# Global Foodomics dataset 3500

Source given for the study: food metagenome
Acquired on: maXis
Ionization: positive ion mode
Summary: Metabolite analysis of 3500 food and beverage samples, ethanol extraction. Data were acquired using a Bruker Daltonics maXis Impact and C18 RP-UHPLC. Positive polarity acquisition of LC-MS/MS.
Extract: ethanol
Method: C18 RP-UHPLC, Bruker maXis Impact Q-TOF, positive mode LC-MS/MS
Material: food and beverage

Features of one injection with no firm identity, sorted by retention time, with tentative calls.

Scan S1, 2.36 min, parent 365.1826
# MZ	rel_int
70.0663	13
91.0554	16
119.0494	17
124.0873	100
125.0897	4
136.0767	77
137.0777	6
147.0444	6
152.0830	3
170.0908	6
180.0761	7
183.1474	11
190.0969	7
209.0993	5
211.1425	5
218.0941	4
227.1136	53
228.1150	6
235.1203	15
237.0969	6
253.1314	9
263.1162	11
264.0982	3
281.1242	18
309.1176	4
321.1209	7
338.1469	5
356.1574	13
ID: By mass alone: 136.0767 C8H10NO+, 124.0873 C6H10N3+. Commonly read as 136.0767 (tyrosine immonium), though other structures fit.

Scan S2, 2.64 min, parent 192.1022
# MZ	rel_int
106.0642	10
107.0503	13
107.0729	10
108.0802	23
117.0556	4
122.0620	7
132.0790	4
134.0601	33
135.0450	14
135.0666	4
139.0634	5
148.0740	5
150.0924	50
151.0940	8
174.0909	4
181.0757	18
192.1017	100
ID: Composition C11H14NO2+; not identified further. A better scan would help confirm this. Confidence 0.98.
Peak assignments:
- m/z 192.1017 C11H14NO2+ precursor
- m/z 150.0924 C9H12NO+ (C2H2O lost)
- m/z 135.0450 C8H7O2+ (C3H7N lost)
- m/z 134.0601 C8H8NO+ (C3H6O lost)
- m/z 107.0729 C7H9N+•
- m/z 107.0503 C7H7O+ (C4H7NO lost)

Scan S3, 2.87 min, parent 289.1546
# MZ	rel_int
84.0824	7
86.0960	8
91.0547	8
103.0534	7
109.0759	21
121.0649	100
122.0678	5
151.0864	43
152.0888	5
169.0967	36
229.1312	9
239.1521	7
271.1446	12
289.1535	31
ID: Neutral losses: H2O to 271.1446. By mass alone: 109.0759 C6H9N2+, 91.0547 C7H7+.

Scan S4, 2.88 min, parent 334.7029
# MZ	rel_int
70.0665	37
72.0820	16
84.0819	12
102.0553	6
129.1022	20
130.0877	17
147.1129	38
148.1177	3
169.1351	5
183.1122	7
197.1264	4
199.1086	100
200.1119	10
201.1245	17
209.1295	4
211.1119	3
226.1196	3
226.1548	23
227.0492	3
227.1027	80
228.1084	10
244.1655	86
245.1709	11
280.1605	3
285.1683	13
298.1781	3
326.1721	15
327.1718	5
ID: By mass alone: 102.0553 C4H8NO2+.

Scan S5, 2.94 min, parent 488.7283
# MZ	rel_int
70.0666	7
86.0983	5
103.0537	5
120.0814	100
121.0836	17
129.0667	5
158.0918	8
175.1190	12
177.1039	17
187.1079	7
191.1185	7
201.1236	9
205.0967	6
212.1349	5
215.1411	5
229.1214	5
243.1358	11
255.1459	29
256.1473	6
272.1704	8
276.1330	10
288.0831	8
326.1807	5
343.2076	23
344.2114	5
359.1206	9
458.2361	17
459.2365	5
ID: By mass alone: 129.0667 C5H9N2O2+, 120.0814 C8H10N+. Commonly read as 120.0814 (phenylalanine immonium), though other structures fit.

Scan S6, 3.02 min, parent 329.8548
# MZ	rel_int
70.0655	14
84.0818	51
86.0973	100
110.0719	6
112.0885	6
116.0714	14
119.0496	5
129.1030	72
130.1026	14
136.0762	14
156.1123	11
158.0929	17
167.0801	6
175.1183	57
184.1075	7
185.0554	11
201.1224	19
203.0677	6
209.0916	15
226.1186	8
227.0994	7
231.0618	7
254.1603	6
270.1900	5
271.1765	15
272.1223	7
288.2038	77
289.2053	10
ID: By mass alone: 129.1030 C6H13N2O+, 116.0714 C5H10NO2+, 110.0719 C5H8N3+, 86.0973 C5H12N+, 84.0818 C5H10N+, 70.0655 C4H8N+. Commonly read as 86.0973 (leucine or isoleucine immonium), 84.0818 (lysine or pipecolate immonium), though other structures fit.

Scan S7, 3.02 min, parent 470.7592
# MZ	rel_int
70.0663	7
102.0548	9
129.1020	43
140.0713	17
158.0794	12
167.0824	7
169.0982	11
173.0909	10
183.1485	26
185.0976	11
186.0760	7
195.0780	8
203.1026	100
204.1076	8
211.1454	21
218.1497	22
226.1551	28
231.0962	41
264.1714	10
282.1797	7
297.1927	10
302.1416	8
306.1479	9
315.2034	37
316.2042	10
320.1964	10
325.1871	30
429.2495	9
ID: By mass alone: 169.0982 C8H13N2O2+, 167.0824 C8H11N2O2+, 140.0713 C7H10NO2+, 102.0548 C4H8NO2+.

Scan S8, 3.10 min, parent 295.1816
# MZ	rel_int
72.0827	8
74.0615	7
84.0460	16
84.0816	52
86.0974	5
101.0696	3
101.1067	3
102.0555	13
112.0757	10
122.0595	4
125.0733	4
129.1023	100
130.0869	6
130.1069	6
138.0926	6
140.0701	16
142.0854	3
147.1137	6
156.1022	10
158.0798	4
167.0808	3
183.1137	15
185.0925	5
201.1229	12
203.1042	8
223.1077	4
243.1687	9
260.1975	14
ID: By mass alone: 147.1137 C6H15N2O2+, 138.0926 C8H12NO+, 130.0869 C6H12NO2+, 102.0555 C4H8NO2+, 84.0816 C5H10N+. Commonly read as 84.0816 (lysine or pipecolate immonium), though other structures fit. Formula candidates: C19H23N2O+, score 0.36.

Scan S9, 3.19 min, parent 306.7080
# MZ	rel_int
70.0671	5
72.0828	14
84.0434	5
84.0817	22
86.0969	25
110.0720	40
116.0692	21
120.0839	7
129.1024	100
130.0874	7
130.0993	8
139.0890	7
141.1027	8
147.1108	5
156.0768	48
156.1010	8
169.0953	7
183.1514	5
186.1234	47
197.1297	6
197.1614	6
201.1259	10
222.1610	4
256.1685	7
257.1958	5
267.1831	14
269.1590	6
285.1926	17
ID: By mass alone: 86.0969 C5H12N+, 84.0817 C5H10N+. Commonly read as 86.0969 (leucine or isoleucine immonium), 84.0817 (lysine or pipecolate immonium), though other structures fit.

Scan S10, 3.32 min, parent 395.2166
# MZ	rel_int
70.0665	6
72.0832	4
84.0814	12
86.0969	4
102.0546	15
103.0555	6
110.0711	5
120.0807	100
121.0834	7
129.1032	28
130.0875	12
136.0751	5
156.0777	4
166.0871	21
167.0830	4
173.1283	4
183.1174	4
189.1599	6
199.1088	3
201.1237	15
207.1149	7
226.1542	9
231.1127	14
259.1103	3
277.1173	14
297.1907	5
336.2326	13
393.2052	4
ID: By mass alone: 130.0875 C6H12NO2+, 129.1032 C6H13N2O+, 120.0807 C8H10N+, 84.0814 C5H10N+. Commonly read as 120.0807 (phenylalanine immonium), though other structures fit. Formula candidates: C19H28N6NaO2+, score 0.34.

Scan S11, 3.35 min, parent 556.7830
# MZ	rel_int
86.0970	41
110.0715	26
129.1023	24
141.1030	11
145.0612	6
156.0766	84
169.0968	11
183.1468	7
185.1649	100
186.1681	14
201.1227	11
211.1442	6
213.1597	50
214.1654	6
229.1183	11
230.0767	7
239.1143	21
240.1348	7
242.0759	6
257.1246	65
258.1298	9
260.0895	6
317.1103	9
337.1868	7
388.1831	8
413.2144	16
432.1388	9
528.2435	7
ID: By mass alone: 145.0612 C5H9N2O3+, 141.1030 C7H13N2O+, 110.0715 C5H8N3+, 86.0970 C5H12N+. Commonly read as 110.0715 (histidine immonium), 86.0970 (leucine or isoleucine immonium), though other structures fit.

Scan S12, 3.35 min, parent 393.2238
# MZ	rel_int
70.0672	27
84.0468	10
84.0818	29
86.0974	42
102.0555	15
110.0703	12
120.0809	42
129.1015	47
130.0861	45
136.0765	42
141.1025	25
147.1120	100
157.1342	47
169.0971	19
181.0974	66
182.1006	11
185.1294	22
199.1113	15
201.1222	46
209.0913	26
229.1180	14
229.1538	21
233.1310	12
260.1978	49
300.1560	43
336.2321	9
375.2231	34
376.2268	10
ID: By mass alone: 157.1342 C8H17N2O+, 136.0765 C8H10NO+, 120.0809 C8H10N+, 102.0555 C4H8NO2+, 86.0974 C5H12N+. Commonly read as 136.0765 (tyrosine immonium), 120.0809 (phenylalanine immonium), 86.0974 (leucine or isoleucine immonium), though other structures fit.

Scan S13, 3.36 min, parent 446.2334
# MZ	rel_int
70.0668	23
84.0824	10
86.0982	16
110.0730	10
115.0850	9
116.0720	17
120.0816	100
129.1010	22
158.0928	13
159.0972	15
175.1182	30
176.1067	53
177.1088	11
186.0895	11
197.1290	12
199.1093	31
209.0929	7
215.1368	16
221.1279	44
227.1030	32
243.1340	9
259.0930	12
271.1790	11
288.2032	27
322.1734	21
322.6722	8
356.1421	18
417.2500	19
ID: By mass alone: 158.0928 C6H12N3O2+, 120.0816 C8H10N+. Commonly read as 120.0816 (phenylalanine immonium), though other structures fit.

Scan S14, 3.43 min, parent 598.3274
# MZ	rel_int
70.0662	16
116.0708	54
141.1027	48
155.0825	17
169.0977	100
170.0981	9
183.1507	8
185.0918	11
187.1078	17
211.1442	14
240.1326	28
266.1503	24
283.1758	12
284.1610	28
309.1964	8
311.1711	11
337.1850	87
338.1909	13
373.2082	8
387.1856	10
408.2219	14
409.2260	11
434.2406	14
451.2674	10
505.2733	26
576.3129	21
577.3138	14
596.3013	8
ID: By mass alone: 169.0977 C8H13N2O2+, 155.0825 C7H11N2O2+, 141.1027 C7H13N2O+, 116.0708 C5H10NO2+.

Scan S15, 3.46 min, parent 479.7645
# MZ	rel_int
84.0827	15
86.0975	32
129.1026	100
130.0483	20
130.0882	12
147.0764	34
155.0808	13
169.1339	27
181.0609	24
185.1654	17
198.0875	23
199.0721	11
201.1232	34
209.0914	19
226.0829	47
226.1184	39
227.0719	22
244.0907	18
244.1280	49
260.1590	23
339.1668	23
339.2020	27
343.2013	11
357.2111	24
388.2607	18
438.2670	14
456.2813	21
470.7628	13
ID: By mass alone: 129.1026 C6H13N2O+, 86.0975 C5H12N+. Commonly read as 86.0975 (leucine or isoleucine immonium), though other structures fit.

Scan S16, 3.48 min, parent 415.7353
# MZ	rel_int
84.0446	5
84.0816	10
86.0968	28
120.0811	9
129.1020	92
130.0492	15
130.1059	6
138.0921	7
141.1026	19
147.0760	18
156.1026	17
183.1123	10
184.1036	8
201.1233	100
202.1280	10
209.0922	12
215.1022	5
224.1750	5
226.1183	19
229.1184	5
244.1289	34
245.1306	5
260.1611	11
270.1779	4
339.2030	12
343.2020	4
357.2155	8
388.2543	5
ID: By mass alone: 156.1026 C8H14NO2+, 138.0921 C8H12NO+, 120.0811 C8H10N+, 86.0968 C5H12N+, 84.0816 C5H10N+.

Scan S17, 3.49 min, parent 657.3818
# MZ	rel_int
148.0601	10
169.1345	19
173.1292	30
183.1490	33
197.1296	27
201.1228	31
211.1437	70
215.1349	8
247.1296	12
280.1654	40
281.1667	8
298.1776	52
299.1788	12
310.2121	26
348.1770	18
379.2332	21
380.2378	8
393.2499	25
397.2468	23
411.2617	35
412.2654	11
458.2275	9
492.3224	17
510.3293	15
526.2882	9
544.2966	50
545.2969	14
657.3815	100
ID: By mass alone: 173.1292 C8H17N2O2+, 169.1345 C9H17N2O+.

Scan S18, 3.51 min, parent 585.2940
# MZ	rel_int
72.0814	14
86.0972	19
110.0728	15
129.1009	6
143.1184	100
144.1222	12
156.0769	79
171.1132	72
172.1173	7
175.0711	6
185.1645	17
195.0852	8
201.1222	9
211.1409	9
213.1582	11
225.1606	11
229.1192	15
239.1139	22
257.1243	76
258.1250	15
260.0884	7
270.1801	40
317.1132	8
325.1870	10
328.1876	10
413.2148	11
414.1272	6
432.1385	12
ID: By mass alone: 156.0769 C6H10N3O2+, 143.1184 C7H15N2O+, 86.0972 C5H12N+, 72.0814 C4H10N+. Commonly read as 86.0972 (leucine or isoleucine immonium), though other structures fit.

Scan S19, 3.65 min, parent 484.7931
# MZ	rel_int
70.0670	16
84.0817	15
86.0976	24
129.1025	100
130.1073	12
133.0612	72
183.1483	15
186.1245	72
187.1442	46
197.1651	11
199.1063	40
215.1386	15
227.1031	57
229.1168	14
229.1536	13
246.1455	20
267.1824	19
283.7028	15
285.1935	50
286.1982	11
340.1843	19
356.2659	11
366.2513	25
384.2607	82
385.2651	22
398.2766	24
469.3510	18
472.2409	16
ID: By mass alone: 129.1025 C6H13N2O+, 84.0817 C5H10N+.
